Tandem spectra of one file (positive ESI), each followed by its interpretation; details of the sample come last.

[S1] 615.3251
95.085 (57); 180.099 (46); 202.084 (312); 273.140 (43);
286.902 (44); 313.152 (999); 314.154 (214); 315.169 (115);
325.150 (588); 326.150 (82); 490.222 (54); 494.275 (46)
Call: [M+Na]+ of C33H44N4O6, probably Urobilinogen, CCC1=C(C)C(Cc2[nH]c(Cc3[nH]c(CC4NC(=O)C(C)=C4CC)c(C)c3CCC(=O)O)c(CCC(=O)O)c2C)NC1=O. Class: Tetrapyrroles and derivatives. Estimated probability 0.70. Observed at 319 s.
Annotated peaks: 95.085: C7H11+
Chance of each structure for C33H44N4O6 [M+Na]+: 70% Urobilinogen, CCC1=C(C)C(Cc2[nH]c(Cc3[nH]c(CC4NC(=O)C(C)=C4CC)c(C)c3CCC(=O)O)c(CCC(=O)O)c2C)NC1=O | 8% CCC1=C(C)C(Cc2[nH]c(Cc3[nH]c(CC4NC(=O)C(CC)=C4C)c(C)c3CCC(=O)O)c(CCC(=O)O)c2C)NC1=O | 22% something else

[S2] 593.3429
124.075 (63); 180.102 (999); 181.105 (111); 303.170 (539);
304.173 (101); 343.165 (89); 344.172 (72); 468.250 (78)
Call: Tentative composition C33H45N4O6+. A better scan would help confirm this. Estimated probability 0.55. Observed at 321 s.
Annotated peaks: 124.075: C7H10NO+ | 180.102: C10H14NO2+ | 344.172: C22H22N3O+
Chance of each structure for C33H44N4O6 [M+H]+: 37% Urobilinogen, CCC1=C(C)C(Cc2[nH]c(Cc3[nH]c(CC4NC(=O)C(C)=C4CC)c(C)c3CCC(=O)O)c(CCC(=O)O)c2C)NC1=O | 3% CCC1=C(C)C(Cc2[nH]c(Cc3[nH]c(CC4NC(=O)C(CC)=C4C)c(C)c3CCC(=O)O)c(CCC(=O)O)c2C)NC1=O | 60% something else

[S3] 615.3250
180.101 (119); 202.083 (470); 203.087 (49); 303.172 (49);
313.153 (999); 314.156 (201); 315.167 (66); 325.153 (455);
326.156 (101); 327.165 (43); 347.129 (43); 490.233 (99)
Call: [M+Na]+ of C33H44N4O6; best candidate, uncertain: Urobilinogen, CCC1=C(C)C(Cc2[nH]c(Cc3[nH]c(CC4NC(=O)C(C)=C4CC)c(C)c3CCC(=O)O)c(CCC(=O)O)c2C)NC1=O. Class: Tetrapyrroles and derivatives. A better scan would help confirm this. Estimated probability 0.69. Observed at 321 s.
Annotated peaks: 180.101: C10H14NO2+
Chance of each structure for C33H44N4O6 [M+Na]+: 69% Urobilinogen, CCC1=C(C)C(Cc2[nH]c(Cc3[nH]c(CC4NC(=O)C(C)=C4CC)c(C)c3CCC(=O)O)c(CCC(=O)O)c2C)NC1=O | 7% CCC1=C(C)C(Cc2[nH]c(Cc3[nH]c(CC4NC(=O)C(CC)=C4C)c(C)c3CCC(=O)O)c(CCC(=O)O)c2C)NC1=O | 24% something else

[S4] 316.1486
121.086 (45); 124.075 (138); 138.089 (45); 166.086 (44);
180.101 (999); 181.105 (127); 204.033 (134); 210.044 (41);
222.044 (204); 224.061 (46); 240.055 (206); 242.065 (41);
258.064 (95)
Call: Reads as calcium adduct ion (CaC13H26NO5+). Estimated probability 0.51. Observed at 323 s.

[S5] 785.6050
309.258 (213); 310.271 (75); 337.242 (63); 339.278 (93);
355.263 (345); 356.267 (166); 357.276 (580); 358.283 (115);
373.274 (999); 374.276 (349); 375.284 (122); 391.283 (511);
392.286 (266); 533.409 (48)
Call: Tentative composition C48H81O8+. Estimated probability 0.58. Observed at 338 s.
Annotated peaks: 309.258: C23H33+ | 355.263: C24H35O2+ | 357.276: C24H37O2+ | 373.274: C24H37O3+ | 375.284: C24H39O3+ | 391.283: C24H39O4+

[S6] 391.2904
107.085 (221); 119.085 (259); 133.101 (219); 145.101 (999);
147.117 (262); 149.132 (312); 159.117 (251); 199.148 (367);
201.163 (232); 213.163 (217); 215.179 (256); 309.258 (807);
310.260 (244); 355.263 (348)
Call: Ion C24H39O4+, likely [M+H]+ of C24H38O4; structure open. A better scan would help confirm this. Estimated probability 0.71. Observed at 341 s.
Annotated peaks: 107.085: C8H11+ | 119.085: C9H11+ | 133.101: C10H13+ | 145.101: C11H13+ | 147.117: C11H15+ | 149.132: C11H17+ | 159.117: C12H15+ | 199.148: C15H19+ | 201.163: C15H21+ | 213.163: C16H21+ | 215.179: C16H23+ | 309.258: C23H33+ (loss of CH6O4) | 355.263: C24H35O2+ (loss of 2 H2O)
Chance of each structure for C24H38O4 [M+H]+: 28% Apocholic acid, CC(CCC(=O)O)C1CCC2=C3CCC4CC(O)CCC4(C)C3CC(O)C21C | 6% CC(CCC(=O)O)C1CCC2C3CCC4CCCCC4(C)C3C(=O)C(O)C12C | 4% 3beta-Hydroxy-11-oxo-5beta-cholan-24-oic Acid, CC(CCC(=O)O)C1CCC2C3CCC4CC(O)CCC4(C)C3C(=O)CC12C | 3% 3a,7k-chenodeoxy-cholic-acid, CC(CCC(=O)O)C1CCC2C3C(=O)CC4CC(O)CCC4(C)C3CCC12C | 59% something else

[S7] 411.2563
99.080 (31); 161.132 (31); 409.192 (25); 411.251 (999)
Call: Ion C24H36NaO4+, likely [M+Na]+ of C24H36O4; structure open. Class: Steroids and steroid derivatives. A better scan would help confirm this. Estimated probability 0.78. Observed at 345 s.
Annotated peaks: 99.080: C6H11O+ | 161.132: C12H17+ | 411.251: C24H36NaO4+ (precursor)
Chance of each structure for C24H36O4 [M+Na]+: 32% 3,12-Diketocholanic acid, CC(CCC(=O)O)C1CCC2C3CCC4CC(=O)CCC4(C)C3CC(=O)C12C | 68% something else

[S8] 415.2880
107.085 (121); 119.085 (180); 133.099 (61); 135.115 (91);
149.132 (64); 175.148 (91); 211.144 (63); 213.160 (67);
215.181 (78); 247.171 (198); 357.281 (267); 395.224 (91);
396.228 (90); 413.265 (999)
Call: Composition C24H40NaO4+; not identified further. A better scan would help confirm this. Observed at 361 s.

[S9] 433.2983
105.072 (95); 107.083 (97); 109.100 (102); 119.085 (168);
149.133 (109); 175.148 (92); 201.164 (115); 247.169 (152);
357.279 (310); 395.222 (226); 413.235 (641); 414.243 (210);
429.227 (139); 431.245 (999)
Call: Tentative composition C24H42NaO5+. Another ion of the same compound would help confirm this. Some main peaks are unassigned, so the spectrum may be mixed. Observed at 362 s.

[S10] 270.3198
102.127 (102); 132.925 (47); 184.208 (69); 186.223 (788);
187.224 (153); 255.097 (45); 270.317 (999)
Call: Tentative composition C18H40N+. A better scan would help confirm this. Observed at 365 s.

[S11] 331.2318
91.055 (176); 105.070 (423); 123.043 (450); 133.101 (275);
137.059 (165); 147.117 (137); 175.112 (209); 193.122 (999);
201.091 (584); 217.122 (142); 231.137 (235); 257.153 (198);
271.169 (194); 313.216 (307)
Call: [M+H]+ of C21H30O3; a weak lead is 11-Hydroxy-THC, CCCCCc1cc(O)c2c(c1)OC(C)(C)C1CCC(CO)=CC21 or something close to it. Estimated probability 0.58. Observed at 394 s.
Annotated peaks: 91.055: C7H7+ | 105.070: C8H9+ | 123.043: C7H7O2+ | 133.101: C10H13+ | 137.059: C8H9O2+ | 147.117: C11H15+ | 175.112: C12H15O+ | 193.122: C12H17O2+ | 201.091: C13H13O2+ | 217.122: C14H17O2+ | 231.137: C15H19O2+ | 257.153: C17H21O2+ (loss of C4H10O) | 271.169: C18H23O2+ (loss of C3H8O) | 313.216: C21H29O2+ (loss of H2O)
Chance of each structure for C21H30O3 [M+H]+: 14% 11-Hydroxy-THC, CCCCCc1cc(O)c2c(c1)OC(C)(C)C1CCC(CO)=CC21 | 13% 7-Hydroxycannabidiol, C=C(C)C1CCC(CO)=CC1c1c(O)cc(CCCCC)cc1O | 9% 8-Hydroxy-delta-9-THC, CCCCCc1cc(O)c2c(c1)OC(C)(C)C1CC(O)C(C)=CC21 | 7% 6beta-hydroxycannabidiol, C=C(C)C1CC(O)C(C)=CC1c1c(O)cc(CCCCC)cc1O | 3% CCCCCc1cc(O)c2c(c1)OC(C)(C)C1CC=C(C)C(O)C21 | 54% something else

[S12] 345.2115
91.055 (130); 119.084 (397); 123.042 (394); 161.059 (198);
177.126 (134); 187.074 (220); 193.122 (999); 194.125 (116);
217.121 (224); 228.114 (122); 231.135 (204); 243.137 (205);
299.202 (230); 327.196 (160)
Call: [M+H]+ of C21H28O4; best candidate, uncertain: 11-Nor-9-carboxy-.DELTA.9-THC, CCCCCc1cc(O)c2c(c1)OC(C)(C)C1CCC(C(=O)O)=CC21. Estimated probability 0.55. Observed at 397 s.
Annotated peaks: 91.055: C7H7+ | 119.084: C9H11+ | 123.042: C7H7O2+ | 161.059: C10H9O2+ | 177.126: C12H17O+ | 187.074: C12H11O2+ | 193.122: C12H17O2+ | 217.121: C14H17O2+ | 231.135: C15H19O2+ | 243.137: C16H19O2+ | 299.202: C20H27O2+ (loss of CH2O2) | 327.196: C21H27O3+ (loss of H2O)
Chance of each structure for C21H28O4 [M+H]+: 55% 11-Nor-9-carboxy-.DELTA.9-THC, CCCCCc1cc(O)c2c(c1)OC(C)(C)C1CCC(C(=O)O)=CC21 | 14% C=C(C)C1CCC(C(=O)O)=CC1c1c(O)cc(CCCCC)cc1O | 31% something else

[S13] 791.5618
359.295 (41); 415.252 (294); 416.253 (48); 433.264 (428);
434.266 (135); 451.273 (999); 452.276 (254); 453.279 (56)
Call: Composition C48H80KO6+; not identified further. Another ion of the same compound would help confirm this. Some main peaks are unassigned, so the spectrum may be mixed. Observed at 414 s.

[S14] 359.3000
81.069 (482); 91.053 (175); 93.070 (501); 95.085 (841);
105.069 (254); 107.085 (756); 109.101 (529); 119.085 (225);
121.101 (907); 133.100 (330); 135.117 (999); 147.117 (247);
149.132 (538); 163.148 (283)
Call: [M+H-H2O]+ of C24H40O3; best candidate, uncertain: Lithocholic acid, CC(CCC(=O)O)C1CCC2C3CCC4CC(O)CCC4(C)C3CCC12C. Class: Steroids and steroid derivatives. Estimated probability 0.60. Observed at 415 s.
Annotated peaks: 81.069: C6H9+ | 91.053: C7H7+ | 93.070: C7H9+ | 95.085: C7H11+ | 105.069: C8H9+ | 107.085: C8H11+ | 109.101: C8H13+ | 119.085: C9H11+ | 121.101: C9H13+ | 133.100: C10H13+ | 135.117: C10H15+ | 147.117: C11H15+ | 149.132: C11H17+ | 163.148: C12H19+
Chance of each structure for C24H40O3 [M+H-H2O]+: 60% Lithocholic acid, CC(CCC(=O)O)C1CCC2C3CCC4CC(O)CCC4(C)C3CCC12C | 4% CC(CCC(=O)O)C1CCC2C3CCC4CCCC(O)C4(C)C3CCC12C | 3% 7alpha-Hydroxy-5beta-cholan-24-oic Acid, CC(CCC(=O)O)C1CCC2C3C(O)CC4CCCCC4(C)C3CCC12C | 33% something else

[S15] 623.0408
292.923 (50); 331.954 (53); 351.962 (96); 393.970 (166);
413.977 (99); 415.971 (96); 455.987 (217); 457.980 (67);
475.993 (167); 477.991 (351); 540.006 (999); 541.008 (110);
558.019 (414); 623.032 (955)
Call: Reads as inorganic or metal-containing ion. A better scan would help confirm this. Estimated probability 0.74. Observed at 478 s.

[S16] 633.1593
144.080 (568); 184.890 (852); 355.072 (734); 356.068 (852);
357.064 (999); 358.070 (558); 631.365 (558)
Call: Reads as siloxane background ion. A better scan would help confirm this. Estimated probability 0.93. Observed at 539 s.

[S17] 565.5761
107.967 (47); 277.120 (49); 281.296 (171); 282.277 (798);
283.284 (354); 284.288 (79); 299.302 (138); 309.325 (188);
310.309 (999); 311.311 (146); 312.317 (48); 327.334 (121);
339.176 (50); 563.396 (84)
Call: [M+H]+ of C36H72N2O2; probably N-[2-(hexadecanoylamino)ethyl]octadecanamide, CCCCCCCCCCCCCCCCCC(=O)NCCNC(=O)CCCCCCCCCCCCCCC or a near isomer. Class: Fatty Acyls. Estimated probability 0.73. Observed at 581 s.
Annotated peaks: 281.296: C18H37N2+ | 282.277: C18H36NO+ | 299.302: C18H39N2O+ | 309.325: C20H41N2+ | 310.309: C20H40NO+ | 327.334: C20H43N2O+
Chance of each structure for C36H72N2O2 [M+H]+: 73% N-[2-(hexadecanoylamino)ethyl]octadecanamide, CCCCCCCCCCCCCCCCCC(=O)NCCNC(=O)CCCCCCCCCCCCCCC | 27% something else

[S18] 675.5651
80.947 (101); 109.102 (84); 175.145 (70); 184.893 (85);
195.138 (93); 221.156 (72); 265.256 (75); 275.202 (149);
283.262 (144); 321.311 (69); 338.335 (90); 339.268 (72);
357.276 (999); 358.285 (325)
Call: Tentative composition C42H75O6+. A better scan would help confirm this. Estimated probability 0.57. Observed at 586 s.
Annotated peaks: 109.102: C8H13+ | 195.138: C12H19O2+ | 275.202: C18H27O2+ | 283.262: C18H35O2+ | 321.311: C22H41O+ | 339.268: C24H35O+ | 357.276: C24H37O2+

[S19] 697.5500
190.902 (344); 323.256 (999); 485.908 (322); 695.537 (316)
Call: Reads as inorganic or metal-containing ion. A better scan would help confirm this. Estimated probability 0.75. Observed at 588 s.

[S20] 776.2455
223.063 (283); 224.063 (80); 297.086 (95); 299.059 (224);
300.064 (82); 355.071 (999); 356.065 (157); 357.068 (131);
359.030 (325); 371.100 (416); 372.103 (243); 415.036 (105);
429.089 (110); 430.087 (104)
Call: Reads as siloxane background ion. Estimated probability 0.95. Observed at 598 s.

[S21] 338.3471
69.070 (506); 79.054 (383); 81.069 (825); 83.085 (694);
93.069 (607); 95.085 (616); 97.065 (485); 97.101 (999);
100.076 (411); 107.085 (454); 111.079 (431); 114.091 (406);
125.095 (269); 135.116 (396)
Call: Tentative composition C22H44NO+. A better scan would help confirm this. Estimated probability 0.74. Observed at 616 s.
Annotated peaks: 69.070: C5H9+ | 79.054: C6H7+ | 81.069: C6H9+ | 83.085: C6H11+ | 93.069: C7H9+ | 95.085: C7H11+ | 97.065: C6H9O+ | 97.101: C7H13+ | 100.076: C5H10NO+ | 107.085: C8H11+ | 111.079: C7H11O+ | 114.091: C6H12NO+ | 125.095: C8H13O+ | 135.116: C10H15+

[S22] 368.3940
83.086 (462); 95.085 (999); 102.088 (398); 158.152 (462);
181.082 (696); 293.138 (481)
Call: Tentative composition C24H50NO+. A better scan would help confirm this. Estimated probability 0.69. Observed at 624 s.
Annotated peaks: 83.086: C6H11+ | 95.085: C7H11+ | 158.152: C9H20NO+

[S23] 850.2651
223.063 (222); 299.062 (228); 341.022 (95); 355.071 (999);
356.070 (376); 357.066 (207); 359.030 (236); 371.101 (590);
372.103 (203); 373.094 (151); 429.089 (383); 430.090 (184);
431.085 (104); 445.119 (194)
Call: Reads as siloxane background ion. Estimated probability 0.95. Observed at 624 s.

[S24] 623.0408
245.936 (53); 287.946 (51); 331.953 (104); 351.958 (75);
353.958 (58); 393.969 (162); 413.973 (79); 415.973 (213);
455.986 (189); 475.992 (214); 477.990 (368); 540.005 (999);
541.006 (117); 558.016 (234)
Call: Reads as inorganic or metal-containing ion. A better scan would help confirm this. Estimated probability 0.76. Observed at 633 s.

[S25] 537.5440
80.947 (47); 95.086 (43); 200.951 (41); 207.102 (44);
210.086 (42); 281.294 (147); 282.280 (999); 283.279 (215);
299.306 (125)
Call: [M+H]+ of C34H68N2O2; a weak lead is N-[2-(hexadecanoylamino)ethyl]hexadecanamide, CCCCCCCCCCCCCCCC(=O)NCCNC(=O)CCCCCCCCCCCCCCC or something close to it. Class: Fatty Acyls. Estimated probability 0.70. Observed at 684 s.
Annotated peaks: 95.086: C7H11+ | 281.294: C18H37N2+ | 282.280: C18H36NO+ | 299.306: C18H39N2O+
Chance of each structure for C34H68N2O2 [M+H]+: 70% N-[2-(hexadecanoylamino)ethyl]hexadecanamide, CCCCCCCCCCCCCCCC(=O)NCCNC(=O)CCCCCCCCCCCCCCC | 30% something else

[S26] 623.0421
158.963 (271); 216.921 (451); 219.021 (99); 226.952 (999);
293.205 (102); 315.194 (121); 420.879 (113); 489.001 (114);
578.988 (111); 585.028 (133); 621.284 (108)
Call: Reads as inorganic or metal-containing ion. A better scan would help confirm this. Estimated probability 0.60. Observed at 704 s.

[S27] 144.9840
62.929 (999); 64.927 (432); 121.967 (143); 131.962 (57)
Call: Reads as inorganic or metal-containing ion. Estimated probability 0.80. Observed at 726 s.

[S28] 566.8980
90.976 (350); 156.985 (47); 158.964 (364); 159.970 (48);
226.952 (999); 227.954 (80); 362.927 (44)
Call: Reads as inorganic or metal-containing ion. Estimated probability 0.80. Observed at 726 s.

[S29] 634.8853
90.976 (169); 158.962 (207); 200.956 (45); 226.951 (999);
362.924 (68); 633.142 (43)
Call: Reads as inorganic or metal-containing ion. Estimated probability 0.80. Observed at 727 s.

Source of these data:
Organism or sample type: Homo sapiens
MS platform: maXis
Study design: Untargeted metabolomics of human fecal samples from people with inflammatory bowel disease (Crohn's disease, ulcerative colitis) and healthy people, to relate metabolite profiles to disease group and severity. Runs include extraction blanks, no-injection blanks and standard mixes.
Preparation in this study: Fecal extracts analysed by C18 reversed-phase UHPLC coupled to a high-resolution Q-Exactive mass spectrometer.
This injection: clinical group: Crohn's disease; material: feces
Dataset: IBD Severity Part 2 Human Samples
Tags: Human, IBD, Fecal, Serum
